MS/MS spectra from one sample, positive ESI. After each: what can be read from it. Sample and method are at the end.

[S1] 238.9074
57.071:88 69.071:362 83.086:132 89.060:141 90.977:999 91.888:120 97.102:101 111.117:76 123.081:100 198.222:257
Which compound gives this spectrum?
No formula scored well. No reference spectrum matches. RT = 6.0 min

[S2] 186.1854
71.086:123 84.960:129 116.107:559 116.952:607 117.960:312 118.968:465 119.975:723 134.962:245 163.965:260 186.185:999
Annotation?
Ion C11H24NO+, likely [M+H]+ of C11H23NO; structure open. Some main peaks are unassigned, so the spectrum may be mixed. RT = 6.2 min

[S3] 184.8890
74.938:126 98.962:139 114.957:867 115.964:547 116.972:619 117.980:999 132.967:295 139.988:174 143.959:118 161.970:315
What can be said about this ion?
Likely inorganic or metal-containing ion. (p = 0.80). RT = 7.4 min

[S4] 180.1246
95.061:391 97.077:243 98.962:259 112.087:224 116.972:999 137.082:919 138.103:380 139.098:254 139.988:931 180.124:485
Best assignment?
Ion formula C8H14N5+; adduct and structure open. (p = 0.93). RT = 7.4 min.
Annotated peaks: 95.061 C5H7N2+ (loss of C3H7N3); 97.077 C5H9N2+ (loss of C3H5N3); 112.087 C5H10N3+ (loss of C3H4N2); 137.082 C6H9N4+ (loss of C2H5N); 138.103 C7H12N3+ (loss of CH2N2); 139.098 C6H11N4+ (loss of C2H3N); 180.124 C8H14N5+ precursor

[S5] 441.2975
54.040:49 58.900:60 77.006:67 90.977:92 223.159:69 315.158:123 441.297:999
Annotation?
Ion formula probably C26H42NaO4+. This scan alone may not settle the call. RT = 7.7 min

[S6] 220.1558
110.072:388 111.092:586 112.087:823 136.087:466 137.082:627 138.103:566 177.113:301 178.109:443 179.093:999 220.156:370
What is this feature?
Ion formula probably C11H18N5+. (p = 0.52). RT = 7.7 min.
Annotated peaks: 110.072 C5H8N3+; 111.092 C6H11N2+; 112.087 C5H10N3+; 136.087 C7H10N3+ (loss of C4H8N2); 137.082 C6H9N4+ (loss of C5H9N); 138.103 C7H12N3+ (loss of C4H6N2); 178.109 C8H12N5+ (loss of C3H6); 220.156 C11H18N5+ precursor

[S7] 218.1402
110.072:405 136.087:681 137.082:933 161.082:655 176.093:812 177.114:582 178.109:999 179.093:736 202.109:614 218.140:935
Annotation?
Ion formula probably C11H16N5+. Another ion of the same compound would help confirm this. (p = 0.90). RT = 8.0 min.
Annotated peaks: 110.072 C5H8N3+; 136.087 C7H10N3+ (loss of C4H6N2); 137.082 C6H9N4+ (loss of C5H7N); 161.082 C8H9N4+ (loss of C3H7N); 176.093 C8H10N5+ (loss of C3H6); 178.109 C8H12N5+ (loss of C3H4); 202.109 C10H12N5+ (loss of CH4); 218.140 C11H16N5+ precursor

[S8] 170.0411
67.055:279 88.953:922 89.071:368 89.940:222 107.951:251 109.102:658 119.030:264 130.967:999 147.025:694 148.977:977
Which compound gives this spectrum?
No formula scored well. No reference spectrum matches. RT = 8.4 min

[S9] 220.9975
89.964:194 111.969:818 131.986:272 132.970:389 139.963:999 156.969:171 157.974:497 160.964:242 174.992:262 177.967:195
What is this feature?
Likely inorganic or metal-containing ion. (p = 0.80). RT = 8.7 min

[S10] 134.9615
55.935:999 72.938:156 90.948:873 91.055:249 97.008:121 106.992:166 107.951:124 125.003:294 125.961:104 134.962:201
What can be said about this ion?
Probably not a sample metabolite as such: iron adduct ion, FeCH5NO3+. (p = 0.97). RT = 9.1 min

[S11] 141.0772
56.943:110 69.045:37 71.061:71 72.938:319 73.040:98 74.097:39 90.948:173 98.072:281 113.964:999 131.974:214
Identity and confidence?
Ion formula probably C5H9N4O+. Some main peaks are unassigned, so the spectrum may be mixed. RT = 9.3 min

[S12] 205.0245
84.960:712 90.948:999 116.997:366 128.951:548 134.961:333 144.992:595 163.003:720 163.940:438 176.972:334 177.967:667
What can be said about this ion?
Likely inorganic or metal-containing ion. (p = 0.80). RT = 9.6 min

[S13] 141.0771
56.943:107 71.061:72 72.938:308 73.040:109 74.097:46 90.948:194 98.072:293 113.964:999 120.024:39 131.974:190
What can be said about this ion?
Ion formula probably C5H9N4O+. Some main peaks are unassigned, so the spectrum may be mixed. RT = 9.9 min

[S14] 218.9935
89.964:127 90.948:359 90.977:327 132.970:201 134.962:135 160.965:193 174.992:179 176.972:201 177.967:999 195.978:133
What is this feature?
Likely inorganic or metal-containing ion. (p = 0.80). RT = 10.0 min

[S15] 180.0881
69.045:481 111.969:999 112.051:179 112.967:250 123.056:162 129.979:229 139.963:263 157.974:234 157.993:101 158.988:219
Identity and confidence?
By mass alone: 123.056 C6H7N2O+, 112.051 C4H6N3O+. No formula scored well. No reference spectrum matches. RT = 10.0 min

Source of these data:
MS platform: Q Exactive
Study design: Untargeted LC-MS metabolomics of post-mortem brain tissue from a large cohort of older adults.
Material: standard mix
Run type: standard
Project: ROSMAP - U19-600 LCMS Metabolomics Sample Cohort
Keywords: brain
